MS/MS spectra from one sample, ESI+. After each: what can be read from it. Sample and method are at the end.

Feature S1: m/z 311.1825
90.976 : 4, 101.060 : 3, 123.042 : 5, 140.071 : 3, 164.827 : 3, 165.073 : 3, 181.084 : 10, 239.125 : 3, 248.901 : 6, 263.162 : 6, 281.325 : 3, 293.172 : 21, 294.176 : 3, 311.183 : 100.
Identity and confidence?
Ion C15H28NaO5+, likely [M+Na]+ of C15H28O5; structure open. A better scan would help confirm this. RT 153 s.
Assigned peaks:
- 311.183 C15H28NaO5+ precursor
- 293.172 C15H26NaO4+
- 263.162 C14H24NaO3+
- 239.125 C11H20NaO4+
- 181.084 C8H14NaO3+
- 123.042 C5H8NaO2+
- 101.060 C5H9O2+

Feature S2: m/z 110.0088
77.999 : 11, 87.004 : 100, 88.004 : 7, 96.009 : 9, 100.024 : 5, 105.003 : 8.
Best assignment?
Probably not a sample metabolite as such: magnesium adduct ion, MgC3H4NO2+. RT 156 s.

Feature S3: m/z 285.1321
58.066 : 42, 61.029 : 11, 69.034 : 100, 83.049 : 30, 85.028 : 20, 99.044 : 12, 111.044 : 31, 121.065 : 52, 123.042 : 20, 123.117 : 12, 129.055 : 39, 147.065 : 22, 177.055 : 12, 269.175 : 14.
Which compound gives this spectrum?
Best ion formula, uncertain: C14H21O6+. Another ion of the same compound would help confirm this. RT 155 s.
Assigned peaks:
- 147.065 C6H11O4+
- 129.055 C6H9O3+
- 123.117 C9H15+
- 121.065 C8H9O+
- 111.044 C6H7O2+
- 99.044 C5H7O2+
- 85.028 C4H5O2+
- 83.049 C5H7O+
- 69.034 C4H5O+
- 61.029 C2H5O2+

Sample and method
Sample origin: Homo sapiens
Mass spectrometer: Q Exactive
Method: positive mode, Q Exactive
Material: stool
Clinical group: schizophrenia
Data set: Schizophrenia and aging study
MassIVE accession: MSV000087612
